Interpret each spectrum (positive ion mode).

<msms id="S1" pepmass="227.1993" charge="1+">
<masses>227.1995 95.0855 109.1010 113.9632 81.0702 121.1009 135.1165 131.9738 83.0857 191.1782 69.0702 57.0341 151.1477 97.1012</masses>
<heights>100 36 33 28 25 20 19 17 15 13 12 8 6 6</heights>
<assignment>"C14H27O2+ (precursor)" "C7H11+" "C8H13+" "" "C6H9+" "C9H13+" "" "" "C6H11+" "C14H23+ loss of 2 H2O" "C5H9+" "C3H5O+" "C11H19+ loss of C3H8O2" "C7H13+"</assignment>
</msms>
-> Ion C14H27O2+, likely [M+H]+ of C14H26O2; structure open. Retention time: 19.1 min.
Candidates for C14H26O2 [M+H]+, with the chance of each: 14-hydroxytetradec-9-en-2-one, CC(=O)CCCCCCC=CCCCCO: 25%; tetradecane-2,13-dione, CC(=O)CCCCCCCCCCC(C)=O: 3%; something else: 72%

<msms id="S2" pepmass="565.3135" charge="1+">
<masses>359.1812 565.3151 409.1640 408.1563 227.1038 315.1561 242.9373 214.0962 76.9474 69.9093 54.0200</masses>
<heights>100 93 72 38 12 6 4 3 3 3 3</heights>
<assignment>"C16H32KO6+" "C26H54KO8S+ (precursor)" "C16H34KO7S+" "" "C10H20KO3+" "C14H28KO5+" "" "" "" "" ""</assignment>
</msms>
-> Best ion formula, uncertain: C26H54KO8S+. This ion alone may not settle the call. Retention time: 19.5 min.

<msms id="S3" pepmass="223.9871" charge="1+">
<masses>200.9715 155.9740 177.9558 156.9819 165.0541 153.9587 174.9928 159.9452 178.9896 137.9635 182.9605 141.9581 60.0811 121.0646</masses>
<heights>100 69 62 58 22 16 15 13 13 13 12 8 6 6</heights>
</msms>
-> Reads as inorganic or metal-containing ion. Retention time: 19.2 min.

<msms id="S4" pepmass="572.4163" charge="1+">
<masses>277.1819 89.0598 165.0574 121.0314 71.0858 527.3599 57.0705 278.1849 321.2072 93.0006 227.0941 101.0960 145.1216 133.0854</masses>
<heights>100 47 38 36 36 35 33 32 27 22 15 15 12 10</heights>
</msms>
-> Neutral losses: C2H7N to 527.3599. By mass alone: 89.0598 C4H9O2+, 71.0858 C5H11+, 57.0705 C4H9+. Possible markers: 89.0598 (polyethylene glycol unit). Retention time: 19.4 min.

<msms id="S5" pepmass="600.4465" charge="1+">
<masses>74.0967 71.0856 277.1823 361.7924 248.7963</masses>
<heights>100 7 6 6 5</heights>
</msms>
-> Candidate ion formulas, none certain: C33H62NO8+ (77% of fragment height). By mass alone: 74.0967 C4H12N+, 71.0856 C5H11+. Retention time: 19.5 min.

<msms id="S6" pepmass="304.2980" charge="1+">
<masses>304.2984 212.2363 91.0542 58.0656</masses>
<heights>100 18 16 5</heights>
<assignment>"C21H38N+ (precursor)" "C14H30N+ loss of C7H8" "C7H7+" "C3H8N+"</assignment>
</msms>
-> Likely Benzododecinium, CCCCCCCCCCCC[N+](C)(C)Cc1ccccc1 or a close isomer (C21H38N, [M]+). Likely class: Benzene and substituted derivatives. Retention time: 19.2 min.
Candidates for C21H38N [M]+, with the chance of each: Benzododecinium, CCCCCCCCCCCC[N+](C)(C)Cc1ccccc1: 84%; something else: 16%

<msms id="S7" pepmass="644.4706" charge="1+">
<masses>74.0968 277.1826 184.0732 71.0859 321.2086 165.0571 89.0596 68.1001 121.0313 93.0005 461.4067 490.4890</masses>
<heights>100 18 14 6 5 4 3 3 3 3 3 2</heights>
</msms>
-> By mass alone: 74.0968 C4H12N+, 71.0859 C5H11+. Retention time: 19.3 min.

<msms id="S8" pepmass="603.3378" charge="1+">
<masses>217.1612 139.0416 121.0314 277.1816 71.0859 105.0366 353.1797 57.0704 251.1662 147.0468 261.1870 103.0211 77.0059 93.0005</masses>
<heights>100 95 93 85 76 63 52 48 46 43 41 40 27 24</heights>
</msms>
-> By mass alone: 71.0859 C5H11+, 57.0704 C4H9+. Retention time: 19.5 min.

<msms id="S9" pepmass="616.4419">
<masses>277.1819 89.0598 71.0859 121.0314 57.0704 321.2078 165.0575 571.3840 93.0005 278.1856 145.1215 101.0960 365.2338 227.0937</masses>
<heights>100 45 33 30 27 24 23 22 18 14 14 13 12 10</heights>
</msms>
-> Neutral losses: C2H7N to 571.3840. By mass alone: 101.0960 C6H13O+, 89.0598 C4H9O2+, 71.0859 C5H11+, 57.0704 C4H9+. Possible markers: 89.0598 (polyethylene glycol unit). Retention time: 19.3 min.

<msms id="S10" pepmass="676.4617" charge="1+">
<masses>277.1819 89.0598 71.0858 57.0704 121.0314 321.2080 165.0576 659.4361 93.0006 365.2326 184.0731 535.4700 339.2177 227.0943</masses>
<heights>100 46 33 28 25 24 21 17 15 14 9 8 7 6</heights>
<assignment>"C14H29O3S+" "C4H9O2+" "C5H11+" "C4H9+" "C4H9O2S+" "C16H33O4S+" "C6H13O3S+" "C32H67O11S+ loss of NH3" "C2H5O2S+" "" "" "" "" "C8H19O5S+"</assignment>
</msms>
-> Best ion formula, uncertain: C32H70NO11S+. Retention time: 19.1 min.
Candidates for C32H66O11S [M+NH4]+, with the chance of each: CCCCCCCCCCS(=O)(=O)CCOCCOCCOCCOCCOCCOCCOCCOCCOCCCC (in silico): 5%; CCCCCCCCCCCCS(=O)(=O)OCCOCCOCCOCCOCCOCCOCCOCCOCCCC (in silico): 5%; something else: 90%

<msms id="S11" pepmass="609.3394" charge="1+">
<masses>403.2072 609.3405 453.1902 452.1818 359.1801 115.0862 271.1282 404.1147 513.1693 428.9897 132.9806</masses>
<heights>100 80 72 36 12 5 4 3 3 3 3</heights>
<assignment>"C18H36KO7+" "C28H58KO9S+ (precursor)" "C18H38KO8S+" "" "C16H32KO6+" "" "" "" "" "" ""</assignment>
</msms>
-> Best ion formula, uncertain: C28H58KO9S+. This ion alone may not settle the call. Retention time: 19.3 min.

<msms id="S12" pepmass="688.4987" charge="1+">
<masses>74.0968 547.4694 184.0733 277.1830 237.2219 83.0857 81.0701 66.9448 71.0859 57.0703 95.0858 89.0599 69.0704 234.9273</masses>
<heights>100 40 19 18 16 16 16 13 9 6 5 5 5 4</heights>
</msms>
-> Candidate ion formulas, none certain: C37H70NO10+ (86% of fragment height). By mass alone: 95.0858 C7H11+, 89.0599 C4H9O2+, 83.0857 C6H11+, 81.0701 C6H9+, 74.0968 C4H12N+, 71.0859 C5H11+, 57.0703 C4H9+. Retention time: 19.2 min.

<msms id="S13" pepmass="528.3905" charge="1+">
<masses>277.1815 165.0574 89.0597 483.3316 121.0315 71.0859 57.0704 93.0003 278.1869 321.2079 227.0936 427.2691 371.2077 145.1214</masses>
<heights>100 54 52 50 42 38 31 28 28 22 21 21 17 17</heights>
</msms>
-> By mass alone: 89.0597 C4H9O2+, 71.0859 C5H11+, 57.0704 C4H9+. Possible markers: 89.0597 (polyethylene glycol unit). Retention time: 19.6 min.

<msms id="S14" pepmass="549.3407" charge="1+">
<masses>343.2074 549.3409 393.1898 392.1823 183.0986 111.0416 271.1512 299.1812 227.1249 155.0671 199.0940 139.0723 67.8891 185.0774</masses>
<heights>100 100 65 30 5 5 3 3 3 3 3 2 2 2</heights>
<assignment>"C16H32NaO6+" "C26H54NaO8S+ (precursor)" "C16H34NaO7S+" "" "C8H16NaO3+" "C4H8NaO2+" "" "" "" "" "" "" "" ""</assignment>
</msms>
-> Ion C26H54NaO8S+, likely [M+Na]+ of C26H54O8S; structure open. This ion alone may not settle the call. Retention time: 19.4 min.

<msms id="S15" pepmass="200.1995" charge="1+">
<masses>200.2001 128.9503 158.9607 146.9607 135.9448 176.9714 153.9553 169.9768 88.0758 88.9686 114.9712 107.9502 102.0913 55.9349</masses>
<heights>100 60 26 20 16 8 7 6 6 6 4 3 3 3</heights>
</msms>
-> Best ion formula, uncertain: C12H26NO+. Some main peaks are unassigned, so the spectrum may be mixed. Retention time: 19.3 min.

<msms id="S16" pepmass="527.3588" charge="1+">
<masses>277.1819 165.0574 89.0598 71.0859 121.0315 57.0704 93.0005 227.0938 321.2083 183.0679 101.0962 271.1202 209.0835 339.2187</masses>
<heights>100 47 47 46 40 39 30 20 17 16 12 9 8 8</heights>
<assignment>"C14H29O3S+" "C6H13O3S+" "C4H9O2+" "C5H11+" "C4H9O2S+" "C4H9+" "C2H5O2S+" "C8H19O5S+" "C16H33O4S+" "C6H15O4S+" "C6H13O+" "C10H23O6S+" "C8H17O4S+" "C16H35O5S+"</assignment>
</msms>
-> Best ion formula, uncertain: C26H55O8S+. This ion alone may not settle the call. Retention time: 19.4 min.

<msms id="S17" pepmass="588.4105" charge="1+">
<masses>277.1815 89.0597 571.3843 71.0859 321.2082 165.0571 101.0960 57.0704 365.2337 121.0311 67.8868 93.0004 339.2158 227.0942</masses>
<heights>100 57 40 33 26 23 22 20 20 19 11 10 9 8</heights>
<assignment>"C14H29O3S+" "C4H9O2+" "C28H59O9S+ loss of NH3" "C5H11+" "C16H33O4S+" "C6H13O3S+" "C6H13O+" "C4H9+" "" "C4H9O2S+" "" "C2H5O2S+" "" "C8H19O5S+"</assignment>
</msms>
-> Ion C28H62NO9S+, likely [M+NH4]+ of C28H58O9S; structure open. Retention time: 19.4 min.
Candidates for C28H58O9S [M+NH4]+, with the chance of each: CCCCCCCCCCS(=O)(=O)CCOCCOCCOCCOCCOCCOCCOCCCC (in silico): 9%; CCCCCCCCCCCCS(=O)(=O)OCCOCCOCCOCCOCCOCCOCCCC (in silico): 6%; something else: 85%

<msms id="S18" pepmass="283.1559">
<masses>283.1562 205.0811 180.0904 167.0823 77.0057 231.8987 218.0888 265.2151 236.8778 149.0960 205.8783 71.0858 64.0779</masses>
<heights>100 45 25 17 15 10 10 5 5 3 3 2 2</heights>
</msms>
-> By mass alone: 149.0960 C10H13O+, 71.0858 C5H11+. Retention time: 19.5 min.

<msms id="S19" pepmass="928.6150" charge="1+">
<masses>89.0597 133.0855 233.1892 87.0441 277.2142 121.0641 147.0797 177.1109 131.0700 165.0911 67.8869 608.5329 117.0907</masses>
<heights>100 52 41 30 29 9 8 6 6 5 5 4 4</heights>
<assignment>"C4H9O2+" "C6H13O3+" "C16H25O+" "C4H7O2+" "C18H29O2+" "C8H9O+" "C10H11O+" "C8H17O4+" "C6H11O3+" "C10H13O2+" "" "" "C6H13O2+"</assignment>
</msms>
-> [M+NH4]+ of C46H86O17; a weak lead is CC(C)(C)CC(C)(C)c1ccc(OCCOCCOCCOCCOCCOCCOCCOCCOCCOCCOCCOCCOCCOCCOCCOCCO)cc1 or something close to it. Retention time: 19.6 min.
Candidates for C46H86O17 [M+NH4]+, with the chance of each: CC(C)(C)CC(C)(C)c1ccc(OCCOCCOCCOCCOCCOCCOCCOCCOCCOCCOCCOCCOCCOCCOCCOCCO)cc1: 32%; CCCCCCCCc1ccc(OCCOCCOCCOCCOCCOCCOCCOCCOCCOCCOCCOCCOCCOCCOCCOCCO)cc1: 14%; something else: 54%

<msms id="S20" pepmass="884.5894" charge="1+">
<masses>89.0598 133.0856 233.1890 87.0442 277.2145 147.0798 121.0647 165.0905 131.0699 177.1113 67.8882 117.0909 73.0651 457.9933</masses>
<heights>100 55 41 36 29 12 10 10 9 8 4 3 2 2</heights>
<assignment>"C4H9O2+" "C6H13O3+" "C16H25O+" "C4H7O2+" "C18H29O2+" "C10H11O+" "C8H9O+" "C10H13O2+" "C6H11O3+" "C8H17O4+" "" "" "" ""</assignment>
</msms>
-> [M+NH4]+ of C44H82O16; best candidate, uncertain: CC(C)(C)CC(C)(C)c1ccc(OCCOCCOCCOCCOCCOCCOCCOCCOCCOCCOCCOCCOCCOCCOCCO)cc1. Retention time: 19.6 min.
Candidates for C44H82O16 [M+NH4]+, with the chance of each: CC(C)(C)CC(C)(C)c1ccc(OCCOCCOCCOCCOCCOCCOCCOCCOCCOCCOCCOCCOCCOCCOCCO)cc1: 55%; something else: 45%

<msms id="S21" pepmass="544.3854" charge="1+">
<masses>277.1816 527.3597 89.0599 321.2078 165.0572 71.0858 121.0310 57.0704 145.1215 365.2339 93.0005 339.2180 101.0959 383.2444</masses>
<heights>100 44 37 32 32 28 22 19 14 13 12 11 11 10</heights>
<assignment>"C14H29O3S+" "C26H55O8S+ loss of NH3" "C4H9O2+" "" "C6H13O3S+" "C5H11+" "C4H9O2S+" "C4H9+" "C8H17O2+" "" "C2H5O2S+" "C16H35O5S+" "C6H13O+" "C18H39O6S+"</assignment>
</msms>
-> Ion C26H58NO8S+, likely [M+NH4]+ of C26H54O8S; structure open. Retention time: 19.4 min.
Candidates for C26H54O8S [M+NH4]+, with the chance of each: CCCCCCCCCCCCS(=O)(=O)OCCOCCOCCOCCOCCOCCCC (in silico): 8%; CCCCCCCCCCS(=O)(=O)CCOCCOCCOCCOCCOCCOCCCC (in silico): 7%; something else: 85%

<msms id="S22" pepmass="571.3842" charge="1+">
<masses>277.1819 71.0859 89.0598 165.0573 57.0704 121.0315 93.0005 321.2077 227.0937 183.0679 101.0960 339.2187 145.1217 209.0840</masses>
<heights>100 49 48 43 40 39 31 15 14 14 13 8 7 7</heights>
<assignment>"C14H29O3S+" "C5H11+" "C4H9O2+" "C6H13O3S+" "C4H9+" "C4H9O2S+" "C2H5O2S+" "C16H33O4S+" "C8H19O5S+" "C6H15O4S+" "C6H13O+" "C16H35O5S+" "C8H17O2+" "C8H17O4S+"</assignment>
</msms>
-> Best ion formula, uncertain: C28H59O9S+. This ion alone may not settle the call. Retention time: 19.3 min.

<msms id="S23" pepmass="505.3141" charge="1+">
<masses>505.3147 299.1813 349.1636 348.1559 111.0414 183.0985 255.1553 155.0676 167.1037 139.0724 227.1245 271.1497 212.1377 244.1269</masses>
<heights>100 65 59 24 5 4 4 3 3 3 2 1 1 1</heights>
<assignment>"C24H50NaO7S+ (precursor)" "C14H28NaO5+" "C14H30NaO6S+" "" "C4H8NaO2+" "C8H16NaO3+" "C12H24NaO4+" "C6H12NaO3+" "C8H16NaO2+" "" "" "" "" ""</assignment>
</msms>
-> Best ion formula, uncertain: C24H50NaO7S+. Retention time: 19.6 min.

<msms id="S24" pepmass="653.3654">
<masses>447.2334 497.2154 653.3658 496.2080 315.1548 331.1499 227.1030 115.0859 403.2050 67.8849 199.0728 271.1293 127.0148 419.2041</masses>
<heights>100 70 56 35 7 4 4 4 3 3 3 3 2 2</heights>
<assignment>"C20H40KO8+" "C20H42KO9S+" "C30H62KO10S+ (precursor)" "" "" "" "" "" "" "" "" "" "" ""</assignment>
</msms>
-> Best ion formula, uncertain: C30H62KO10S+. This ion alone may not settle the call. Retention time: 19.1 min.

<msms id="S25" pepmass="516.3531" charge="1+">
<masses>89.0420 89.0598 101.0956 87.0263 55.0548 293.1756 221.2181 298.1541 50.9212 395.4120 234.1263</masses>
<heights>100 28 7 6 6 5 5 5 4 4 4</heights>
<assignment>"C4H9S+" "C4H9O2+" "C6H13O+" "C4H7S+" "C4H7+" "" "" "" "" "" ""</assignment>
</msms>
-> Ion C24H54NO8S+, likely [M+NH4]+ of C24H50O8S; structure open. Retention time: 19.2 min.
Candidates for C24H50O8S [M+NH4]+, with the chance of each: CCCCOCCOCCOCCOCCSCCOCCOCCOCCOCCCC (in silico): 17%; something else: 83%

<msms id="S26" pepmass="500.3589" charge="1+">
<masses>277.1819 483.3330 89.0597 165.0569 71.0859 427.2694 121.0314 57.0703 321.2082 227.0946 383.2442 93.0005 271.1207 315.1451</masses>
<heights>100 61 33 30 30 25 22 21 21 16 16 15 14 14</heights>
<assignment>"" "C24H51O7S+ loss of NH3" "" "" "C5H11+" "C20H43O7S+ loss of C4H11N" "C4H9O2S+" "C4H9+" "" "C8H19O5S+" "C18H39O6S+" "C2H5O2S+" "C10H23O6S+" "C12H27O7S+"</assignment>
</msms>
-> Ion C24H54NO7S+, likely [M+NH4]+ of C24H50O7S; structure open. Retention time: 19.6 min.

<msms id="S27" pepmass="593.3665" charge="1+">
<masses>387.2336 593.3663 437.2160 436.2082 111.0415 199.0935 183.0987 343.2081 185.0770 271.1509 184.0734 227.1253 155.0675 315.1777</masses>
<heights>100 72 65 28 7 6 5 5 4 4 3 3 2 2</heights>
<assignment>"C18H36NaO7+" "C28H58NaO9S+ (precursor)" "C18H38NaO8S+" "" "C4H8NaO2+" "C8H16NaO4+" "C8H16NaO3+" "C16H32NaO6+" "C7H14NaO4+" "" "" "" "" ""</assignment>
</msms>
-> Best ion formula, uncertain: C28H58NaO9S+. This ion alone may not settle the call. Retention time: 19.3 min.

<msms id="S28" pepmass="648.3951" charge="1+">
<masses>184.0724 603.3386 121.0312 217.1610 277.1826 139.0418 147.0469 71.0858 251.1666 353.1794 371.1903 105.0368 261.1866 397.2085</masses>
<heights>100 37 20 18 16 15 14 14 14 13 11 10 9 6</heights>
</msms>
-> Neutral losses: C2H7N to 603.3386. By mass alone: 71.0858 C5H11+. Retention time: 19.5 min.

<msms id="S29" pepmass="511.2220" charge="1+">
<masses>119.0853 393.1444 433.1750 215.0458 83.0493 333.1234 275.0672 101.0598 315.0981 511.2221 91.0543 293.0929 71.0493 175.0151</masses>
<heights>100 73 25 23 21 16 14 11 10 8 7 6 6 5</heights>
<assignment>"C9H11+" "C20H26O6P+" "C23H30O6P+ loss of C6H6" "C9H12O4P+" "C5H7O+" "C18H22O4P+" "C11H16O6P+" "C5H9O2+" "C14H20O6P+" "C29H36O6P+ (precursor)" "C7H7+" "C15H18O4P+" "C4H7O+" "C6H8O4P+"</assignment>
</msms>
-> Best ion formula, uncertain: C29H36O6P+. Retention time: 19.6 min.
Candidates for C29H35O6P [M+H]+, with the chance of each: CC(C)(c1ccccc1)c1ccc(OP2(=O)OCC(CO)(CO)CO2)c(C(C)(C)c2ccccc2)c1 (in silico): 10%; something else: 90%

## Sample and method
Sample origin: Postechiella marina
Mass spectrometer: Q Exactive Plus
Preparation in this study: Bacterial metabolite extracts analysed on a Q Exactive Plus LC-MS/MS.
This injection: setting: Wadden Sea isolate; material: bacterial metabolite extract
Data set: microbeMASST submission MPI Bremen
Keywords: Bacteria, Metabolite extract
